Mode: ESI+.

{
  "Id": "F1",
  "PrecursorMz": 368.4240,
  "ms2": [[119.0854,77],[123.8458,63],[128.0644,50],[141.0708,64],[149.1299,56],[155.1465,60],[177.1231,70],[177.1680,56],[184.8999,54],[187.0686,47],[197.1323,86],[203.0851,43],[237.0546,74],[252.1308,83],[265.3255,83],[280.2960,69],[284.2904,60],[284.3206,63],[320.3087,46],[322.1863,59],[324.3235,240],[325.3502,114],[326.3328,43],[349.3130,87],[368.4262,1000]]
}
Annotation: Best ion formula, uncertain: C25H54N+. This scan alone may not settle the call. Elutes at 10.5 min.

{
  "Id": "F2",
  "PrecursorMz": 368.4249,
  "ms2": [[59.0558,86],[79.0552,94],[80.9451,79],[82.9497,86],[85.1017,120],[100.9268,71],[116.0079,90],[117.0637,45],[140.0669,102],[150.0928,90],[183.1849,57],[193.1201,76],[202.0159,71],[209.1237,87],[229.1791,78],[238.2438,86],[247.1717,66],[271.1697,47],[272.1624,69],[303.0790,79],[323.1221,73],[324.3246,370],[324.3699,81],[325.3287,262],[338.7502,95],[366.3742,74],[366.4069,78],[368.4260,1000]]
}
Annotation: Best ion formula, uncertain: C25H54N+. This scan alone may not settle the call. Elutes at 11.1 min.

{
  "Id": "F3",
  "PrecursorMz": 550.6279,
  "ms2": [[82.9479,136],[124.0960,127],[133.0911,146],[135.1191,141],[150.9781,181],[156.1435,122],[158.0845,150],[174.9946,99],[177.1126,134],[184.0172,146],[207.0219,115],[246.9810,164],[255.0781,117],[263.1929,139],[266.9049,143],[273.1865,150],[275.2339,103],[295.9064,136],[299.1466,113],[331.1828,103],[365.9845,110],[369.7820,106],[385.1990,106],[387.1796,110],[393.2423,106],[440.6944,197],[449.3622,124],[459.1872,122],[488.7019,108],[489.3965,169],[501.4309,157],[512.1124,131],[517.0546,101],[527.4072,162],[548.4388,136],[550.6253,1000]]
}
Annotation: Best ion formula, uncertain: C38H80N+. This scan alone may not settle the call. Much of the strong signal is not assigned to this ion. Elutes at 11.0 min.

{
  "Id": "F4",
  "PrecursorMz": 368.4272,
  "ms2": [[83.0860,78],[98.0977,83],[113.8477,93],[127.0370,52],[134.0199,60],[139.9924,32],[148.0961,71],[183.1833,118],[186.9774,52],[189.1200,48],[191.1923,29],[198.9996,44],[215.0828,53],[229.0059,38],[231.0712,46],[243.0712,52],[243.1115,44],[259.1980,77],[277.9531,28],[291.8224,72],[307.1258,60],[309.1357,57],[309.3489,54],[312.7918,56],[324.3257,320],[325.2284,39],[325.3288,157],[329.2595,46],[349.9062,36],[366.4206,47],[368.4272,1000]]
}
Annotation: Best ion formula, uncertain: C25H54N+. This scan alone may not settle the call. Elutes at 12.3 min.

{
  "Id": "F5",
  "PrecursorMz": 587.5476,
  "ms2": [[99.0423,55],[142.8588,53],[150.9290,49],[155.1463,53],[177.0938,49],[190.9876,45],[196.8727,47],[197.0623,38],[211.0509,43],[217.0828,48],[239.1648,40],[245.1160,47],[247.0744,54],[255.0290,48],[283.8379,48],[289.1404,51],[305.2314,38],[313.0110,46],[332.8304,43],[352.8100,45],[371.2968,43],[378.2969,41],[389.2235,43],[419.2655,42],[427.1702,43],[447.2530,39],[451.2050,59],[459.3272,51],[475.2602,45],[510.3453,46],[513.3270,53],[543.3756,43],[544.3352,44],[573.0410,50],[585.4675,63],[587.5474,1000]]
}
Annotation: Best ion formula, uncertain: C36H72N2NaO2+. Another ion of the same compound would help confirm this. Elutes at 10.9 min.

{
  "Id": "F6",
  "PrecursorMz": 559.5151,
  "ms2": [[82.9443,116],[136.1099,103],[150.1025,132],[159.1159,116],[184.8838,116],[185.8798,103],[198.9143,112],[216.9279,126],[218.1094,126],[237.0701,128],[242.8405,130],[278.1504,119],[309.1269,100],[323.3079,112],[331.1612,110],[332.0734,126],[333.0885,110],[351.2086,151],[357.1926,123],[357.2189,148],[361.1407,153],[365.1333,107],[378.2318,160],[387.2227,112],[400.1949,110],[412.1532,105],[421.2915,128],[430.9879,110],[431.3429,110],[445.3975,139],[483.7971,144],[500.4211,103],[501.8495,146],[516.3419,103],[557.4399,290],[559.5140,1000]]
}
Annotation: Best ion formula, uncertain: C34H68N2NaO2+. Another ion of the same compound would help confirm this. Much of the strong signal is not assigned to this ion. Elutes at 10.7 min.

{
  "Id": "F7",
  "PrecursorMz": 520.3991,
  "ms2": [[79.0570,58],[102.0904,57,"C5H12NO+"],[135.1192,63],[149.0949,114],[153.0885,59],[163.1143,108],[164.1123,52],[166.1708,57],[176.1089,57],[181.0524,49],[181.1272,62],[181.9495,49],[182.1238,52],[190.1275,87],[191.1077,133,"C12H15O2+"],[208.1304,49],[209.1222,87],[211.1727,50],[219.1265,53],[232.1340,249,"C14H18NO2+"],[250.1448,1000,"C14H20NO3+"],[251.1457,73],[265.1931,61],[278.1389,339,"C15H20NO4+"],[279.1436,67],[290.8200,58],[296.1536,105],[296.2042,57],[363.2768,52],[408.2745,150,"C23H38NO5+"],[517.3365,55],[517.8418,59],[518.3376,74],[518.3820,60],[518.4255,59],[520.4006,327,"precursor"]]
}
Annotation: Best ion formula, uncertain: C31H54NO5+. This scan alone may not settle the call. (p = 0.68). Elutes at 10.3 min.

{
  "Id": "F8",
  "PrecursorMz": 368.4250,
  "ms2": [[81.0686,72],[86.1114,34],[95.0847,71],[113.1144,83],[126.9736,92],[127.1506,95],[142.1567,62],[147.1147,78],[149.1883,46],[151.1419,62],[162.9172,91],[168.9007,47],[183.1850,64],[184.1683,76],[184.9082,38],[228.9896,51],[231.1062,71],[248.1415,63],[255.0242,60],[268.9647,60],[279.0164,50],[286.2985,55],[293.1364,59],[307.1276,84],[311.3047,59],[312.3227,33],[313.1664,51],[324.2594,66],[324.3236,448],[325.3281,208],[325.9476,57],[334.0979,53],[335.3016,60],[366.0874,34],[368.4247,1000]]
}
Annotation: Best ion formula, uncertain: C25H54N+. This scan alone may not settle the call. Elutes at 11.2 min.

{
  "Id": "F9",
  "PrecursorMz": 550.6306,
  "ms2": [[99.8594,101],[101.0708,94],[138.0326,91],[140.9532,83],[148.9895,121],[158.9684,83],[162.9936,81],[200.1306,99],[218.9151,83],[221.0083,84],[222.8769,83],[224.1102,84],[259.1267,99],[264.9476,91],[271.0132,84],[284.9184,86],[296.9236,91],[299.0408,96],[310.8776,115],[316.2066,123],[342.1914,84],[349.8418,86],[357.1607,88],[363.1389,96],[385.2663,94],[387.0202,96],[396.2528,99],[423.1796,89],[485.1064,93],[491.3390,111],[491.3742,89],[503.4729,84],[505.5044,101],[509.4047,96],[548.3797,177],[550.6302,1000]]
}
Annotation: Best ion formula, uncertain: C38H80N+. This scan alone may not settle the call. Elutes at 11.5 min.

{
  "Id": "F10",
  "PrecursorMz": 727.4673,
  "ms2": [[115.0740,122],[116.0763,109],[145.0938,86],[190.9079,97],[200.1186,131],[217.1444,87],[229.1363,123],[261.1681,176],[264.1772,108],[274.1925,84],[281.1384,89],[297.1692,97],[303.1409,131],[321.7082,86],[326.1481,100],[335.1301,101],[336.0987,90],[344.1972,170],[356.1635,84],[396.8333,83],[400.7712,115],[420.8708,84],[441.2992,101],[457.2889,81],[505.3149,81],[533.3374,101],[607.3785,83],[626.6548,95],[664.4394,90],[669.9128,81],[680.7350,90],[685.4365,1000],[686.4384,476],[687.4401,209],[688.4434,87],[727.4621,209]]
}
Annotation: Best ion formula, uncertain: C38H73KO8P+. Another ion of the same compound would help confirm this. Much of the strong signal is not assigned to this ion. Elutes at 10.3 min.

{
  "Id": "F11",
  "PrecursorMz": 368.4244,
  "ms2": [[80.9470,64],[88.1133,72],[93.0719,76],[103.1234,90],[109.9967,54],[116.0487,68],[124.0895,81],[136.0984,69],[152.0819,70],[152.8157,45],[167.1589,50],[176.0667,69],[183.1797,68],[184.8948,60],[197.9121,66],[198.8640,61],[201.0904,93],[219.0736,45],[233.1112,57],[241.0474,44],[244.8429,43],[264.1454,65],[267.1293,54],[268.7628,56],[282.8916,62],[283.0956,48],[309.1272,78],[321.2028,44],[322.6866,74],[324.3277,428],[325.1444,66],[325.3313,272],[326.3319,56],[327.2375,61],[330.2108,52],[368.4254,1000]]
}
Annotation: Best ion formula, uncertain: C25H54N+. Elutes at 11.3 min.

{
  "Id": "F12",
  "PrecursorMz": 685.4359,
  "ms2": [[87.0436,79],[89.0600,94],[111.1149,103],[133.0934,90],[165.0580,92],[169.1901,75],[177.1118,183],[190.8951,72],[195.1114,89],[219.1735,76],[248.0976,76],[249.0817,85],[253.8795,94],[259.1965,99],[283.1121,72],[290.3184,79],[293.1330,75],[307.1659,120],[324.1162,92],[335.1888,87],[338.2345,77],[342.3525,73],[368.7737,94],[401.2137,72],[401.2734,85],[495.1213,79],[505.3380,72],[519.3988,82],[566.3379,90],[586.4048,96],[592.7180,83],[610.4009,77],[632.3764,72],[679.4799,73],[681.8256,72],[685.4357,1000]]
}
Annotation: Ion formula C42H63NaO4P+; adduct and structure open. Another ion of the same compound would help confirm this. Elutes at 10.0 min.

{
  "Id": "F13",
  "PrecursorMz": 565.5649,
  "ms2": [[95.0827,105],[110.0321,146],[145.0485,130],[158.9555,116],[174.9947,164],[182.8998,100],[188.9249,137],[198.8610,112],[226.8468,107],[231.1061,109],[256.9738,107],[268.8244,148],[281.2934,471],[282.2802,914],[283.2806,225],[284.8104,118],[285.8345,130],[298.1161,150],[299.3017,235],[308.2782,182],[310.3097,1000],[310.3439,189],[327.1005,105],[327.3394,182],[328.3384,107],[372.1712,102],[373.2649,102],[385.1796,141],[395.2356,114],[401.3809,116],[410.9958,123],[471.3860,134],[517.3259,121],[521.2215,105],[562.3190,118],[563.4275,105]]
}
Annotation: Best ion formula, uncertain: C36H73N2O2+. Much of the strong signal is not assigned to this ion. Elutes at 11.0 min.

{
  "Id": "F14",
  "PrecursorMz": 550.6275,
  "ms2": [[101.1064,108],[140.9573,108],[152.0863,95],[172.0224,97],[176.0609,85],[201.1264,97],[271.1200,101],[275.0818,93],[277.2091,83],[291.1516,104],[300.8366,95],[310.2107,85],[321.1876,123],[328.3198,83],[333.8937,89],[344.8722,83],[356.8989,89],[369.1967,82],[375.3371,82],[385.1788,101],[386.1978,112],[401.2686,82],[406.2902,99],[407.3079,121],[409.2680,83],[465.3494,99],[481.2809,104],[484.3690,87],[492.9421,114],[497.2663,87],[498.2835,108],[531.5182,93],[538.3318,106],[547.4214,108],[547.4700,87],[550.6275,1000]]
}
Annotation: Best ion formula, uncertain: C38H80N+. This scan alone may not settle the call. Much of the strong signal is not assigned to this ion. Elutes at 10.7 min.

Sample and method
Organism or sample type: Mus musculus
Instrument: maXis
Study design: Metabolomes of organs from germ-free and specific pathogen free female mice were profiled to see how the microbiota shapes the chemistry of many body sites. Tissues were extracted with ethanol-water or methanol-water, with blanks and pooled mixes included.
Preparation in this study: Tissue and swab extracts in ethanol-water (9:1) or methanol-water (1:1) with sulfa drug internal standards; reverse phase C18 LC-MS, ESI positive, maXis impact HD QTOF.
Health: healthy
Genotype: specific pathogen free
Extract: ethanol-water (9:1)
Sex: female
Method: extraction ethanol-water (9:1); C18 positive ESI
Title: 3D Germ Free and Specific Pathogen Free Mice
